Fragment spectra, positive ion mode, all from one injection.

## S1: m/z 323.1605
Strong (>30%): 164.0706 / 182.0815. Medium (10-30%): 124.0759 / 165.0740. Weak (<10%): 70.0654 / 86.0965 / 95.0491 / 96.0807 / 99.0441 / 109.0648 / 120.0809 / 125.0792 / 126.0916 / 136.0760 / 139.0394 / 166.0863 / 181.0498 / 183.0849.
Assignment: Best ion formula, uncertain: C16H23N2O5+. Confidence 0.51. Retention 163 s.
Peak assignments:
- 124.0759 C7H10NO+ loss of C9H13NO4
- 136.0760 C8H10NO+ loss of C8H13NO4
- 164.0706 C9H10NO2+ loss of C7H13NO3
- 182.0815 C9H12NO3+ loss of C7H11NO2

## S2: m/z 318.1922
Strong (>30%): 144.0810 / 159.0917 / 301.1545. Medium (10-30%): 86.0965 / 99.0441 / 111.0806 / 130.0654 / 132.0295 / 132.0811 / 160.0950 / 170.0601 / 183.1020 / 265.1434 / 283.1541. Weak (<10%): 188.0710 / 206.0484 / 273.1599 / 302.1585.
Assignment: Small ions: 159.0917 C10H11N2+, 111.0806 C7H11O+, 99.0441 C5H7O2+, 86.0965 C5H12N+. Ranked ion formulas (unconfirmed): C16H24N5O2+ 0.15. Retention 161 s.

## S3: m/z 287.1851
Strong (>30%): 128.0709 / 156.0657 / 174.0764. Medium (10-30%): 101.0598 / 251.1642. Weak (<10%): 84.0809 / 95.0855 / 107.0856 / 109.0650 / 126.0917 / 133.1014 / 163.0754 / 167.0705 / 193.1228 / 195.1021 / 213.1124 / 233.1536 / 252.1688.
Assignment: Best ion formula, uncertain: C15H27O5+. Another ion of the same compound would help confirm this. Some main peaks are unassigned, so the spectrum may be mixed. Retention 159 s.

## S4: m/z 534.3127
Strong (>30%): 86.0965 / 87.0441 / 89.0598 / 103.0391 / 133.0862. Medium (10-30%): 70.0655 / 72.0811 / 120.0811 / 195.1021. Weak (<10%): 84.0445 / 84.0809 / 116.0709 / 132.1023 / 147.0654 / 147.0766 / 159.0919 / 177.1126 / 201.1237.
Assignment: Best ion formula, uncertain: C22H48NO13+. Confidence 0.54. Retention 161 s.
Peak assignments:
- 87.0441 C4H7O2+
- 89.0598 C4H9O2+
- 103.0391 C4H7O3+
- 133.0862 C6H13O3+
- 147.0654 C6H11O4+
- 177.1126 C8H17O4+
- 195.1021 C11H15O3+

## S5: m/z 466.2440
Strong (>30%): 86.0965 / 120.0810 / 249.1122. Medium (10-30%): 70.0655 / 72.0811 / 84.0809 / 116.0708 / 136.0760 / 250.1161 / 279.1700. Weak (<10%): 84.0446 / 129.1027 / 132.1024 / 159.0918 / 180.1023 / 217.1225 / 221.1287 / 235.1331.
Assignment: Best ion formula, uncertain: C24H36NO8+. A better scan would help confirm this. Confidence 0.80. Retention 171 s.
Peak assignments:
- 180.1023 C10H14NO2+
- 217.1225 C14H17O2+
- 235.1331 C14H19O3+
- 249.1122 C14H17O4+

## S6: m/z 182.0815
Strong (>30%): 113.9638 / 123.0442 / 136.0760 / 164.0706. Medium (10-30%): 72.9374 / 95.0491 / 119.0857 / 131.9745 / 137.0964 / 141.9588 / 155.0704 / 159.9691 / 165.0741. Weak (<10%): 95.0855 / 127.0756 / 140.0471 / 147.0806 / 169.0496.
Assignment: Ion C9H12NO3+, likely [M+H]+ of C9H11NO3; structure open. Confidence 0.87. Retention 162 s.
Peak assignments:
- 95.0491 C6H7O+ loss of C3H5NO2
- 95.0855 C7H11+ loss of C2HNO3
- 123.0442 C7H7O2+ loss of C2H5NO
- 127.0756 C7H11O2+ loss of C2HNO
- 136.0760 C8H10NO+ loss of CH2O2
- 155.0704 C8H11O3+ loss of HCN
- 164.0706 C9H10NO2+ loss of H2O

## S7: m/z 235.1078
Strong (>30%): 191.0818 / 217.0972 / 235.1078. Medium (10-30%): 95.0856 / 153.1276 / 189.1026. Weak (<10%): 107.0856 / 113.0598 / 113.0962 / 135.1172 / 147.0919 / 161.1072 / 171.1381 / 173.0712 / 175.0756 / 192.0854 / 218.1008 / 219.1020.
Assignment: [M+H]+ of C12H14N2O3; best candidate, uncertain: 4-(2-hydroxyethyl)-6,7-dimethyl-1H-quinoxaline-2,3-dione, Cc1cc2[nH]c(=O)c(=O)n(CCO)c2cc1C. Confidence 0.52. Retention 166 s.
Structure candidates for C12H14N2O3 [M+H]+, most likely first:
- 4-(2-hydroxyethyl)-6,7-dimethyl-1H-quinoxaline-2,3-dione, Cc1cc2[nH]c(=O)c(=O)n(CCO)c2cc1C, p=52%
- something else, p=48%
Peak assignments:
- 95.0856 C7H11+ loss of C5H4N2O3
- 107.0856 C8H11+ loss of C4H4N2O3
- 113.0598 C6H9O2+ loss of C6H6N2O
- 135.1172 C10H15+ loss of C2N2O3
- 147.0919 C9H11N2+ loss of C3H4O3
- 161.1072 C10H13N2+ loss of C2H2O3
- 173.0712 C10H9N2O+ loss of C2H6O2
- 175.0756 C11H11O2+ loss of CH4N2O
- 189.1026 C11H13N2O+ loss of CH2O2
- 191.0818 C10H11N2O2+ loss of C2H4O
- 217.0972 C12H13N2O2+ loss of H2O
- 235.1078 precursor

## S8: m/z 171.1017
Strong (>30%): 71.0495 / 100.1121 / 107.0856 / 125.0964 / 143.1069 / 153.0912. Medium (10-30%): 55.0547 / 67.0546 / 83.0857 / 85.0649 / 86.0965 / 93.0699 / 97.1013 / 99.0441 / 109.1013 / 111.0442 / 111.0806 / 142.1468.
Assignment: Neutral losses: H2O to 153.0912, CO to 143.1069, CH2O2 to 125.0964, CH2O2 + H2O to 107.0856. Small ions: 153.0912 C9H13O2+, 143.1069 C8H15O2+, 125.0964 C8H13O+, 111.0806 C7H11O+, 111.0442 C6H7O2+, 109.1013 C8H13+, 107.0856 C8H11+, 99.0441 C5H7O2+, 97.1013 C7H13+, 93.0699 C7H9+, 85.0649 C5H9O+, 83.0857 C6H11+, 71.0495 C4H7O+, 67.0546 C5H7+, 55.0547 C4H7+. Retention 159 s.

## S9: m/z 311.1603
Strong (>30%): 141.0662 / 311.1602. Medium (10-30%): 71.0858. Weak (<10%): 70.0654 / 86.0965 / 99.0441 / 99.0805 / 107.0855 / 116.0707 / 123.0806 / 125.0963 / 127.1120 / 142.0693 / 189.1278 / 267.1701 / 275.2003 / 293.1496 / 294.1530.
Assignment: Best ion formula, uncertain: C15H23N2O5+. This spectrum alone may not be enough to confirm it. Confidence 0.65. Retention 157 s.
Peak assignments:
- 71.0858 C5H11+
- 99.0441 C5H7O2+
- 99.0805 C6H11O+
- 123.0806 C8H11O+ loss of C7H12N2O4
- 125.0963 C8H13O+ loss of C7H10N2O4
- 141.0662 C6H9N2O2+ loss of C9H14O3
- 267.1701 C14H23N2O3+ loss of CO2
- 293.1496 C15H21N2O4+ loss of H2O
- 311.1602 precursor

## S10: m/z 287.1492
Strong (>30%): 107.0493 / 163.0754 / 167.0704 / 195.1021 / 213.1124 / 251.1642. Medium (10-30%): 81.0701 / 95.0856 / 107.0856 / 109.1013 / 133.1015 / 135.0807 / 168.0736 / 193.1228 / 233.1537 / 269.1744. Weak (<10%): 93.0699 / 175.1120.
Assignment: Ion C14H23O6+, likely [M+H]+ of C14H22O6; structure open. A better scan would help confirm this. Confidence 0.82. Retention 157 s.
Structure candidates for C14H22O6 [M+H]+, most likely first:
- COc1cc(CCCO)cc(OC)c1OC(CO)CO, p=11%
- something else, p=89%
Peak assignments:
- 81.0701 C6H9+
- 93.0699 C7H9+ loss of C7H14O6
- 95.0856 C7H11+ loss of C7H12O6
- 107.0493 C7H7O+ loss of C7H16O5
- 107.0856 C8H11+ loss of C6H12O6
- 109.1013 C8H13+ loss of C6H10O6
- 133.1015 C10H13+ loss of C4H10O6
- 135.0807 C9H11O+ loss of C5H12O5
- 167.0704 C9H11O3+ loss of C5H12O3
- 175.1120 C12H15O+ loss of C2H8O5
- 193.1228 C12H17O2+ loss of C2H6O4
- 195.1021 C11H15O3+ loss of C3H8O3
- 213.1124 C11H17O4+ loss of C3H6O2

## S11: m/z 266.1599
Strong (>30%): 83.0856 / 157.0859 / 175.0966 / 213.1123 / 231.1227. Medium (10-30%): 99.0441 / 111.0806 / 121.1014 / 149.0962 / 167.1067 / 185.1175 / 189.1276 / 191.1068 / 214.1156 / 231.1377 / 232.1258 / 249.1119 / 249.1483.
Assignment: A weak lead: MG 8:1;O2, C11H20O6, [M+NH4]+. Confidence 0.77. Retention 158 s.
Peak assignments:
- 83.0856 C6H11+ loss of C5H13NO6
- 99.0441 C5H7O2+ loss of C6H17NO4
- 111.0806 C7H11O+ loss of C4H13NO5
- 121.1014 C9H13+ loss of C2H11NO6
- 149.0962 C10H13O+ loss of CH11NO5
- 157.0859 C8H13O3+ loss of C3H11NO3
- 167.1067 C10H15O2+ loss of CH9NO4
- 175.0966 C8H15O4+ loss of C3H9NO2
- 185.1175 C10H17O3+ loss of CH7NO3
- 213.1123 C11H17O4+ loss of 2 H2O + NH3
- 231.1227 C11H19O5+ loss of H2O + NH3

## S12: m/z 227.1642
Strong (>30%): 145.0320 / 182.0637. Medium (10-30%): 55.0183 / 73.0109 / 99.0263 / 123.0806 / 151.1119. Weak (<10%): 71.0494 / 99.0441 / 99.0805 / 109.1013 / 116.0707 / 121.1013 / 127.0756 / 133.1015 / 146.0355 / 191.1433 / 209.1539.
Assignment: Ion C13H23O3+, likely [M+H]+ of C13H22O3; structure open. Some main peaks are unassigned, so the spectrum may be mixed. Retention 163 s.

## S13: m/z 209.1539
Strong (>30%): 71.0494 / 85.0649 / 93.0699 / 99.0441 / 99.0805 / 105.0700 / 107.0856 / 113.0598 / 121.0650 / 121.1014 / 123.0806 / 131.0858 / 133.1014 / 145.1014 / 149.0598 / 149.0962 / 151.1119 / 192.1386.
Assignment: Ion C13H21O2+, likely [M+H]+ of C13H20O2; structure open. Confidence 0.81. Retention 163 s.
Peak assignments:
- 71.0494 C4H7O+ loss of C9H14O
- 85.0649 C5H9O+ loss of C8H12O
- 93.0699 C7H9+ loss of C6H12O2
- 99.0441 C5H7O2+ loss of C8H14
- 99.0805 C6H11O+ loss of C7H10O
- 105.0700 C8H9+ loss of C5H12O2
- 107.0856 C8H11+ loss of C5H10O2
- 113.0598 C6H9O2+ loss of C7H12
- 121.0650 C8H9O+ loss of C5H12O
- 121.1014 C9H13+ loss of C4H8O2
- 123.0806 C8H11O+ loss of C5H10O
- 131.0858 C10H11+ loss of C3H10O2
- 133.1014 C10H13+ loss of C3H8O2
- 145.1014 C11H13+ loss of C2H8O2
- 149.0962 C10H13O+ loss of C3H8O
- 151.1119 C10H15O+ loss of C3H6O

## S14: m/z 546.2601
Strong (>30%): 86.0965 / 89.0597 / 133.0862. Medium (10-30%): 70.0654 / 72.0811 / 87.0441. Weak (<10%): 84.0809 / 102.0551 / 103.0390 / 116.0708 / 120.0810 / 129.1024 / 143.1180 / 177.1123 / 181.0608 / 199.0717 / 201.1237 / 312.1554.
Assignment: Best ion formula, uncertain: C23H40N5O8S+. This spectrum alone may not be enough to confirm it. Confidence 0.66. Retention 162 s.
Peak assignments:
- 70.0654 C4H8N+
- 72.0811 C4H10N+
- 84.0809 C5H10N+
- 86.0965 C5H12N+
- 87.0441 C4H7O2+
- 89.0597 C4H9O2+
- 102.0551 C4H8NO2+
- 103.0390 C4H7O3+
- 116.0708 C5H10NO2+
- 120.0810 C8H10N+
- 129.1024 C6H13N2O+
- 133.0862 C6H13O3+
- 143.1180 C7H15N2O+
- 177.1123 C8H17O4+
- 181.0608 C8H9N2O3+
- 199.0717 C8H11N2O4+
- 201.1237 C9H17N2O3+
- 312.1554 C14H22N3O5+

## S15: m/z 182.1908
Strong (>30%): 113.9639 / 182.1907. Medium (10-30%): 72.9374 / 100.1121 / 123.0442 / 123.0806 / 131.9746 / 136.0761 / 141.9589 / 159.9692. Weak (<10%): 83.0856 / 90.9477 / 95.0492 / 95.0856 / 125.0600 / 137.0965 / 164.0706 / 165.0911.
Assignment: Best ion formula, uncertain: C12H24N+. Some main peaks are unassigned, so the spectrum may be mixed. Retention 166 s.

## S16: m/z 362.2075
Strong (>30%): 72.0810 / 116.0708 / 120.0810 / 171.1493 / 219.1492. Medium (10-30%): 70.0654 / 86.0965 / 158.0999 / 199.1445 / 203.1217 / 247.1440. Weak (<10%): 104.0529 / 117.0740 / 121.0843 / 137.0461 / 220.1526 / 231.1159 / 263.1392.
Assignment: [M+H]+ of C19H27N3O4; a weak lead is Val-Phe-Pro, CC(C)C(N)C(=O)NC(Cc1ccccc1)C(=O)N1CCCC1C(=O)O or something close to it. Confidence 0.56. Retention 159 s.
Structure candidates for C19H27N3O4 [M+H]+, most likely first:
- Val-Phe-Pro, CC(C)C(N)C(=O)NC(Cc1ccccc1)C(=O)N1CCCC1C(=O)O, p=56%
- Phe-Val-Pro, CC(C)C(NC(=O)C(N)Cc1ccccc1)C(=O)N1CCCC1C(=O)O, p=4%
- something else, p=40%
Peak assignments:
- 70.0654 C4H8N+
- 72.0810 C4H10N+
- 86.0965 C5H12N+
- 116.0708 C5H10NO2+
- 120.0810 C8H10N+
- 171.1493 C9H19N2O+ loss of C10H9NO3
- 199.1445 C10H19N2O2+ loss of C9H9NO2
- 219.1492 C13H19N2O+ loss of C6H9NO3
- 247.1440 C14H19N2O2+ loss of C5H9NO2
- 263.1392 C14H19N2O3+ loss of C5H9NO

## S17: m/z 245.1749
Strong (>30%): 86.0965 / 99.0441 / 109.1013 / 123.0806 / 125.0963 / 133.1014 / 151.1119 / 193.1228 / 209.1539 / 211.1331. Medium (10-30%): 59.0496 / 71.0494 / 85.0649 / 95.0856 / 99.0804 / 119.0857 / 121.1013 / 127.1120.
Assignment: Neutral losses: 2 H2O to 209.1539. Small ions: 127.1120 C8H15O+, 125.0963 C8H13O+, 109.1013 C8H13+, 99.0804 C6H11O+, 99.0441 C5H7O2+, 95.0856 C7H11+, 86.0965 C5H12N+, 85.0649 C5H9O+, 71.0494 C4H7O+, 59.0496 C3H7O+. Retention 162 s.

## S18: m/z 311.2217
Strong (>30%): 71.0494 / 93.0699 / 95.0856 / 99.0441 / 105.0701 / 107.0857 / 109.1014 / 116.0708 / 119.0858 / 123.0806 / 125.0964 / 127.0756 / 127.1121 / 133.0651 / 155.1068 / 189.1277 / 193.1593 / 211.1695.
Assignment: Small ions: 155.1068 C9H15O2+, 127.1121 C8H15O+, 127.0756 C7H11O2+, 125.0964 C8H13O+, 123.0806 C8H11O+, 119.0858 C9H11+, 109.1014 C8H13+, 107.0857 C8H11+, 105.0701 C8H9+, 99.0441 C5H7O2+, 95.0856 C7H11+, 93.0699 C7H9+, 71.0494 C4H7O+. Retention 170 s.

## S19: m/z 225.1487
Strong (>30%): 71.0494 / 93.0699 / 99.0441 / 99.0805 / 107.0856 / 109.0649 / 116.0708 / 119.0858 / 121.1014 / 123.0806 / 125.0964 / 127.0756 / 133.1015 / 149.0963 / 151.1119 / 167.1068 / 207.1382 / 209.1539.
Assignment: Ion C13H21O3+, likely [M+H]+ of C13H20O3; structure open. Confidence 0.84. Retention 165 s.
Peak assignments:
- 71.0494 C4H7O+ loss of C9H14O2
- 93.0699 C7H9+ loss of C6H12O3
- 99.0441 C5H7O2+ loss of C8H14O
- 99.0805 C6H11O+ loss of C7H10O2
- 107.0856 C8H11+ loss of C5H10O3
- 109.0649 C7H9O+ loss of C6H12O2
- 119.0858 C9H11+ loss of C4H10O3
- 121.1014 C9H13+ loss of C4H8O3
- 123.0806 C8H11O+ loss of C5H10O2
- 125.0964 C8H13O+ loss of C5H8O2
- 127.0756 C7H11O2+ loss of C6H10O
- 133.1015 C10H13+ loss of C3H8O3
- 149.0963 C10H13O+ loss of C3H8O2
- 151.1119 C10H15O+ loss of C3H6O2
- 167.1068 C10H15O2+ loss of C3H6O
- 207.1382 C13H19O2+ loss of H2O

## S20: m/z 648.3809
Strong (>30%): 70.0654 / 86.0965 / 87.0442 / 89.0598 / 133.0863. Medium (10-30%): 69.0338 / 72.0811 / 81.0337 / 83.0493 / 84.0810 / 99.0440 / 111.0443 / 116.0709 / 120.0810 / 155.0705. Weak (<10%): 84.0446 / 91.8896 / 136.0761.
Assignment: Best ion formula, uncertain: C28H58NO15+. Confidence 0.88. Retention 166 s.
Peak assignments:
- 69.0338 C4H5O+
- 81.0337 C5H5O+
- 83.0493 C5H7O+
- 87.0442 C4H7O2+
- 89.0598 C4H9O2+
- 99.0440 C5H7O2+
- 111.0443 C6H7O2+
- 133.0863 C6H13O3+
- 155.0705 C8H11O3+

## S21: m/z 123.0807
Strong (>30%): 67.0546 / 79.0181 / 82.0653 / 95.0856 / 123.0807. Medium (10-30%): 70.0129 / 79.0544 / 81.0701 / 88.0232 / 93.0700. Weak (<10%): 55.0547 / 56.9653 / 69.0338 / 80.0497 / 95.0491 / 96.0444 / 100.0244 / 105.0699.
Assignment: Ion C8H11O+, likely [M+H]+ of C8H10O; structure open. Confidence 0.83. Retention 168 s.
Peak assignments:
- 55.0547 C4H7+ loss of C4H4O
- 67.0546 C5H7+ loss of C3H4O
- 69.0338 C4H5O+ loss of C4H6
- 79.0181 C5H3O+ loss of C3H8
- 79.0544 C6H7+ loss of C2H4O
- 81.0701 C6H9+ loss of C2H2O
- 93.0700 C7H9+ loss of CH2O
- 95.0491 C6H7O+ loss of C2H4
- 95.0856 C7H11+ loss of CO
- 105.0699 C8H9+ loss of H2O
- 123.0807 precursor

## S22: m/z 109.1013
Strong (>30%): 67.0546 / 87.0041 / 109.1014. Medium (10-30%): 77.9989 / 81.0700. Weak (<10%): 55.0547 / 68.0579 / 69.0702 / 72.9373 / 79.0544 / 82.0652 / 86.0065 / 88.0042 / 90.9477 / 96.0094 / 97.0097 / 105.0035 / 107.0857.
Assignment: Ion formula C8H13+; adduct and structure open. A better scan would help confirm this. Some main peaks are unassigned, so the spectrum may be mixed. Retention 169 s.

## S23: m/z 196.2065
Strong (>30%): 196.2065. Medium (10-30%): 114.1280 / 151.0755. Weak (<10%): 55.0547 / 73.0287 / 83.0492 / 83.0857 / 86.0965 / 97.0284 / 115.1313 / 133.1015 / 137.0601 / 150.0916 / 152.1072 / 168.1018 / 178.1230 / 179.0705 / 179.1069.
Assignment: [M+H]+ of C13H25N; best candidate, uncertain: N,N-Dicyclohexylmethylamine, CN(C1CCCCC1)C1CCCCC1. Confidence 0.60. Retention 169 s.
Structure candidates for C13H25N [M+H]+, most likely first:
- N,N-Dicyclohexylmethylamine, CN(C1CCCCC1)C1CCCCC1, p=60%
- N-hept-6-enylcyclohexanamine, C=CCCCCCNC1CCCCC1, p=9%
- something else, p=31%
Peak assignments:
- 55.0547 C4H7+ loss of C9H19N
- 83.0857 C6H11+ loss of C7H15N
- 86.0965 C5H12N+ loss of C8H14
- 114.1280 C7H16N+ loss of C6H10
- 196.2065 precursor

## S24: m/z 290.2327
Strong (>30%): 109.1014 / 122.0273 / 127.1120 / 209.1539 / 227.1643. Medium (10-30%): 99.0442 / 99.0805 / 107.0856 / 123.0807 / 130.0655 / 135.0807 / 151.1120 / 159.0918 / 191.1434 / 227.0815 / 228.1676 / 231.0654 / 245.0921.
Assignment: Ion C15H32NO4+, likely [M+NH4]+ of C15H28O4; structure open. Confidence 0.82. Retention 168 s.
Peak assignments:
- 99.0442 C5H7O2+ loss of C10H25NO2
- 99.0805 C6H11O+ loss of C9H21NO3
- 107.0856 C8H11+ loss of C7H21NO4
- 109.1014 C8H13+ loss of C7H19NO4
- 123.0807 C8H11O+ loss of C7H21NO3
- 127.1120 C8H15O+ loss of C7H17NO3
- 135.0807 C9H11O+ loss of C6H21NO3
- 151.1120 C10H15O+ loss of C5H17NO3
- 191.1434 C13H19O+ loss of C2H13NO3
- 209.1539 C13H21O2+ loss of C2H11NO2
- 227.1643 C13H23O3+ loss of C2H9NO

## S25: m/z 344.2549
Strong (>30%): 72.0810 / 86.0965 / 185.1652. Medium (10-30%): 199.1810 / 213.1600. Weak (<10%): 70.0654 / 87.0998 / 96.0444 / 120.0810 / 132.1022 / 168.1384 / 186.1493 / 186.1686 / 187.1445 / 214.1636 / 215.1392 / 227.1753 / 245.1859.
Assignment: [M+H]+ of C17H33N3O4; a weak lead is Val-Leu-Ile, CCC(C)C(NC(=O)C(CC(C)C)NC(=O)C(N)C(C)C)C(=O)O or something close to it. Confidence 0.52. Retention 158 s.
Structure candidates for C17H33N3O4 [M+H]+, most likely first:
- Val-Ile-Ile, CCC(C)C(NC(=O)C(NC(=O)C(N)C(C)C)C(C)CC)C(=O)O, p=6%
- Val-Ile-Leu, CCC(C)C(NC(=O)C(N)C(C)C)C(=O)NC(CC(C)C)C(=O)O, p=4%
- Val-Leu-Ile, CCC(C)C(NC(=O)C(CC(C)C)NC(=O)C(N)C(C)C)C(=O)O, p=3%
- something else, p=87%
Peak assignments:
- 72.0810 C4H10N+
- 86.0965 C5H12N+
- 185.1652 C10H21N2O+ loss of C7H13NO3
- 187.1445 C9H19N2O2+ loss of C8H15NO2
- 199.1810 C11H23N2O+ loss of C6H11NO3
- 213.1600 C11H21N2O2+ loss of C6H13NO2
- 215.1392 C10H19N2O3+ loss of C7H15NO
- 245.1859 C12H25N2O3+ loss of C5H9NO

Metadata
Organism: Homo sapiens
Mass spectrometer: Q Exactive
Study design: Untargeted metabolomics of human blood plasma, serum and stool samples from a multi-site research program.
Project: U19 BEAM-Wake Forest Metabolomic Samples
